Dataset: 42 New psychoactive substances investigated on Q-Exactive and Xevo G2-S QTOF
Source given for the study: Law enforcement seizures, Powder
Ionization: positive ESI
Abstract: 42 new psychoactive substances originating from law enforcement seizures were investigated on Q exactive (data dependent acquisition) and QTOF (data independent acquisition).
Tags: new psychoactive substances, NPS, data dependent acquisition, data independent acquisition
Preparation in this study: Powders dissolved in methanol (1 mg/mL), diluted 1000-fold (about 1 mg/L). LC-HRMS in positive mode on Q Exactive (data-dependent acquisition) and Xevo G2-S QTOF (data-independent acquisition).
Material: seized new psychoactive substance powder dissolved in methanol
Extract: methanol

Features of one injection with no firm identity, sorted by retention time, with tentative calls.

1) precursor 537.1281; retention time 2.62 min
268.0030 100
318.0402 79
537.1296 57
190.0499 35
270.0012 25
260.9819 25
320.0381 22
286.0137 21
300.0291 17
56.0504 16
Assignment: Low-mass fragments fit 56.0504 C3H6N+. Tentative formulas, best first: C22H25N4O10S+ 0.11. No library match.

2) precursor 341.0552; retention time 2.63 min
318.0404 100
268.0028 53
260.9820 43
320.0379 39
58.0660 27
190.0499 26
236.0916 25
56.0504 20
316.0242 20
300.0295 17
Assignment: Low-mass fragments fit 58.0660 C3H8N+, 56.0504 C3H6N+. No confident formula. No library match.

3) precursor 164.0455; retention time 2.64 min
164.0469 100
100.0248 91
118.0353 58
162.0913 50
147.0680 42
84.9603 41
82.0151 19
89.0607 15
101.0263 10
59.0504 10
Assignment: Low-mass fragments fit 59.0504 C3H7O+. No confident formula. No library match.

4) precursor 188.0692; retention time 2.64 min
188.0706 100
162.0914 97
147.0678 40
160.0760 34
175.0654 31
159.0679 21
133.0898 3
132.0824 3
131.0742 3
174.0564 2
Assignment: Ion formula probably C11H10NO2+.

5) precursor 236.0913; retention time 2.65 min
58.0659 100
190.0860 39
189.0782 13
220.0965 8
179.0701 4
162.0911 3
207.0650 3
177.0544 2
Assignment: Ion formula probably C12H14NO4+. Confidence 0.80.
Peak assignments: 58.0659 = C3H8N+; 190.0860 = C11H12NO2+ (CH2O2 lost)

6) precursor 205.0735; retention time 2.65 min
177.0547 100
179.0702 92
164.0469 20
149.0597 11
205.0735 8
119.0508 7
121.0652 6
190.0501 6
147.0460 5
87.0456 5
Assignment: Reads as calcium adduct ion (CaC8H16NONa+). Confidence 0.63.

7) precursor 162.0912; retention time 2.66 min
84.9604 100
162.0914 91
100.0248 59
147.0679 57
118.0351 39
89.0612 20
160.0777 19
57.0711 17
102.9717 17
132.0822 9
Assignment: Ion formula probably C10H12NO+. May be an in-source fragment. Much of the strong signal is not assigned to this ion.

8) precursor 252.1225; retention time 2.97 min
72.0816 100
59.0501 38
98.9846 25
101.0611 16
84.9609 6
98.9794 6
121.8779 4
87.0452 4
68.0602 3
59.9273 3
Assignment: Tentative formulas, best first: C13H18NO4+ 0.78. Top candidate: [M+H]+ of C13H17NO4. If C13H18NO4+: fragment formulas: 101.0611 C5H9O2+, 72.0816 C4H10N+, 59.0501 C3H7O+. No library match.

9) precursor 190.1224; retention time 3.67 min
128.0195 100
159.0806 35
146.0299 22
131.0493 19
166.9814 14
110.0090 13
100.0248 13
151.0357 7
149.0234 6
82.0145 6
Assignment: Neutral losses: CH5N to 159.0806, C3H9N to 131.0493. No confident formula. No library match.

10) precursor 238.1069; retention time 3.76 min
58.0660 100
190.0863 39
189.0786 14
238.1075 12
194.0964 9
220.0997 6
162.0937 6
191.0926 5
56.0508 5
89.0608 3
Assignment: Ion formula probably C12H16NO4+. The call may need more than this one scan. Confidence 0.67.
Peak assignments: 56.0508 = C3H6N+; 58.0660 = C3H8N+; 190.0863 = C11H12NO2+ (CH4O2 lost); 220.0997 = C12H14NO3+ (H2O lost); 238.1075 = precursor

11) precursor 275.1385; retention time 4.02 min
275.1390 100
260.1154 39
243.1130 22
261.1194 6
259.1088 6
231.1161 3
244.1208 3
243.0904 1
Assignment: Neutral losses: CH4O to 243.1130. Tentative formulas, best first: C15H19N2O3+ 0.85. Top candidate: [M+H]+ of C15H18N2O3. If C15H19N2O3+: peaks explained: 259.1088 C14H15N2O3+, 243.1130 C14H15N2O2+. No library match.

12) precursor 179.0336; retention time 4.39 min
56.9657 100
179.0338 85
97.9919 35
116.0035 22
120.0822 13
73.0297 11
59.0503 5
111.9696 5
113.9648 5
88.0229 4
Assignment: Reads as calcium adduct ion (CaC3H11N2O4+). Confidence 0.54.

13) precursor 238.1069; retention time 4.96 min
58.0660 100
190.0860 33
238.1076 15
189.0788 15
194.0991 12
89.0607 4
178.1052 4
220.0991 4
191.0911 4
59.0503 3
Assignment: Ion formula probably C12H16NO4+. The call may need more than this one scan. Confidence 0.70.
Peak assignments: 58.0660 = C3H8N+; 89.0607 = C4H9O2+; 190.0860 = C11H12NO2+ (CH4O2 lost); 238.1076 = precursor
Ranked candidates for C12H15NO4 [M+H]+: 4-(4-carboxybutylamino)benzoic acid, O=C(O)CCCCNc1ccc(C(=O)O)cc1 (0.10); none of these (0.90)

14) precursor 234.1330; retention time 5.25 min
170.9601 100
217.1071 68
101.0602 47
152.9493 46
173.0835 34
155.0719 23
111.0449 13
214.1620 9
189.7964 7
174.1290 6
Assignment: The ion is C10H20NO5+. A better scan would help confirm this. Much of the strong signal is not assigned to this ion.

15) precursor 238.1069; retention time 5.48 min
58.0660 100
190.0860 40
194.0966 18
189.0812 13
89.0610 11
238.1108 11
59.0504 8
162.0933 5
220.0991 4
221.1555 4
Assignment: Ion formula probably C12H16NO4+. The call may need more than this one scan. Confidence 0.64.
Peak assignments: 58.0660 = C3H8N+; 59.0504 = C3H7O+; 89.0610 = C4H9O2+; 162.0933 = C10H12NO+ (C2H4O3 lost); 190.0860 = C11H12NO2+ (CH4O2 lost); 220.0991 = C12H14NO3+ (H2O lost); 238.1108 = precursor

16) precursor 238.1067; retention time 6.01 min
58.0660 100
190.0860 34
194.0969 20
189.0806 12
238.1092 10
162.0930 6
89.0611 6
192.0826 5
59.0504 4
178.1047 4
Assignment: Tentative formulas, best first: C12H16NO4+ 0.75. Top candidate: [M+H]+ of C12H15NO4. If C12H16NO4+: fragment formulas: 190.0860 C11H12NO2+, 162.0930 C10H12NO+, 89.0611 C4H9O2+, 59.0504 C3H7O+, 58.0660 C3H8N+. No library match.

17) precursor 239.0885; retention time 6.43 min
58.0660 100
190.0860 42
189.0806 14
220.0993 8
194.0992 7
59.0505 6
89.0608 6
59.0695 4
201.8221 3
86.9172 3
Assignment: Low-mass fragments fit 89.0608 C4H9O2+, 59.0505 C3H7O+. No confident formula. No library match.

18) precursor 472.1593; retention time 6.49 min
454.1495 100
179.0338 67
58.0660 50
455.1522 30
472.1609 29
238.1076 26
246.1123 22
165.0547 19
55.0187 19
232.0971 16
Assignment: Neutral losses: H2O to 454.1495. Low-mass fragments fit 58.0660 C3H8N+, 55.0187 C3H3O+. Tentative formulas, best first: C19H26N3O11+ 0.12. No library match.

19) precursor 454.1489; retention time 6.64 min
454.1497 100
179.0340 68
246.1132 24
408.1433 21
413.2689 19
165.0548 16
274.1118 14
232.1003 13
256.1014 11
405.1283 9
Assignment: Neutral losses: CH2O2 to 408.1433. Tentative formulas, best first: C16H28N3O10S+ 0.22. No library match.

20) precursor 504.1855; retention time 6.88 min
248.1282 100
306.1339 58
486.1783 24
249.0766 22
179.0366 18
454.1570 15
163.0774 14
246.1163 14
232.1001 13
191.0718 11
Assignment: Neutral losses: H2O to 486.1783. Tentative formulas, best first: C18H35NO13P+ 0.19. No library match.

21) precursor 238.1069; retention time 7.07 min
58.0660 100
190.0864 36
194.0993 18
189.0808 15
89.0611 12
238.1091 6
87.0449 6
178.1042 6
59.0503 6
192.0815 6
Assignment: Ion formula probably C12H16NO4+. The call may need more than this one scan. Confidence 0.63.
Peak assignments: 58.0660 = C3H8N+; 59.0503 = C3H7O+; 87.0449 = C4H7O2+; 89.0611 = C4H9O2+; 190.0864 = C11H12NO2+ (CH4O2 lost); 238.1091 = precursor

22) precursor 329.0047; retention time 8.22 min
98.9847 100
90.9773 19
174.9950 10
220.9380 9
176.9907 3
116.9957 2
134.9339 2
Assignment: Likely inorganic or metal-containing ion. Confidence 0.80.

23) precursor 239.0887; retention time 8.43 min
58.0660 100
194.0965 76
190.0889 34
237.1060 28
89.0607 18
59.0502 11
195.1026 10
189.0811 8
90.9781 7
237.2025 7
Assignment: The ion is C10H16NaO5+. This ion alone may not settle the call. Much of the strong signal is not assigned to this ion.

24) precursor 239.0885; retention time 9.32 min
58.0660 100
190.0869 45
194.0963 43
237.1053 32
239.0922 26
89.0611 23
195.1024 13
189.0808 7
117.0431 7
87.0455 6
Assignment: The ion is C10H16NaO5+. This ion alone may not settle the call. Much of the strong signal is not assigned to this ion.

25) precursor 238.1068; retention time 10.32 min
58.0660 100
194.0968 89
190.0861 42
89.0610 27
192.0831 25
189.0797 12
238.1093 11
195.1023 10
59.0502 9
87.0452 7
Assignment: Low-mass fragments fit 89.0610 C4H9O2+, 87.0452 C4H7O2+, 59.0502 C3H7O+, 58.0660 C3H8N+. No confident formula. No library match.

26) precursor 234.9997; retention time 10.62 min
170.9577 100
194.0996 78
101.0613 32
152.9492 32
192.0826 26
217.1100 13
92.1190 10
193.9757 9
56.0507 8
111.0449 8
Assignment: No confident formula. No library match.

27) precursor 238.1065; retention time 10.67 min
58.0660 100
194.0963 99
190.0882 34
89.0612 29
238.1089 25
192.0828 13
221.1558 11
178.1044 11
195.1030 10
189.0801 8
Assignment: Tentative formulas, best first: C12H16NO4+ 0.81. Top candidate: [M+H]+ of C12H15NO4. If C12H16NO4+: assigned ions: 195.1030 C11H15O3+, 190.0882 C11H12NO2+, 89.0612 C4H9O2+, 58.0660 C3H8N+. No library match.

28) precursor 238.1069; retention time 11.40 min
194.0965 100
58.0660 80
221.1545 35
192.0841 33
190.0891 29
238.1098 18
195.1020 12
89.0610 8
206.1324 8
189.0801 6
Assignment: Low-mass fragments fit 89.0610 C4H9O2+, 58.0660 C3H8N+. No confident formula. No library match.

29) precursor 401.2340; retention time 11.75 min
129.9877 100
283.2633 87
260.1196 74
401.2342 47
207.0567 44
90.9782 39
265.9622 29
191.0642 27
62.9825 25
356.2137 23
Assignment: Neutral losses: CH3NO to 356.2137. No confident formula. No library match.

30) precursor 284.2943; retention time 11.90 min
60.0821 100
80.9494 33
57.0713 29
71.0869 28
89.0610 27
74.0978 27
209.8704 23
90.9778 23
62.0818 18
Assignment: Low-mass fragments fit 74.0978 C4H12N+, 71.0869 C5H11+, 60.0821 C3H10N+, 57.0713 C4H9+. No confident formula. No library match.

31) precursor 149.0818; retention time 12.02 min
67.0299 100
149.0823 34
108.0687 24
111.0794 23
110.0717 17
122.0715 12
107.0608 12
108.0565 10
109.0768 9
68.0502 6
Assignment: Ion C7H9N4+, likely [M+H]+ of C7H8N4; structure open. Confidence 0.84.
Peak assignments: 67.0299 = C3H3N2+ (C4H6N2 lost); 68.0502 = C4H6N+ (C3H3N3 lost); 107.0608 = C6H7N2+ (CH2N2 lost); 108.0565 = C5H6N3+ (C2H3N lost); 109.0768 = C6H9N2+ (CN2 lost); 110.0717 = C5H8N3+ (C2HN lost); 122.0715 = C6H8N3+ (HCN lost)
Ranked candidates for C7H8N4 [M+H]+: (2,6-dimethylpyrimidin-4-yl)cyanamide, Cc1cc(NC#N)nc(C)n1 (0.07); 5,7-dimethyl-[1,2,4]triazolo[1,5-a]pyrimidine, Cc1cc(C)n2ncnc2n1 (0.07); 5,7-dimethyl-[1,2,4]triazolo[4,3-c]pyrimidine, Cc1cc2nncn2c(C)n1 (0.05); 5,7-Dimethyl-[1,2,4]triazolo[4,3-a]pyrimidine, Cc1cc(C)n2cnnc2n1 (0.03); none of these (0.78)

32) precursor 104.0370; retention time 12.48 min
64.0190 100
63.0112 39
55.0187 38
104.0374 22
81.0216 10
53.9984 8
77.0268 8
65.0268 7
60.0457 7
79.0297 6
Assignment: Low-mass fragments fit 64.0190 C4H2N+, 60.0457 C2H6NO+, 55.0187 C3H3O+. No confident formula. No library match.
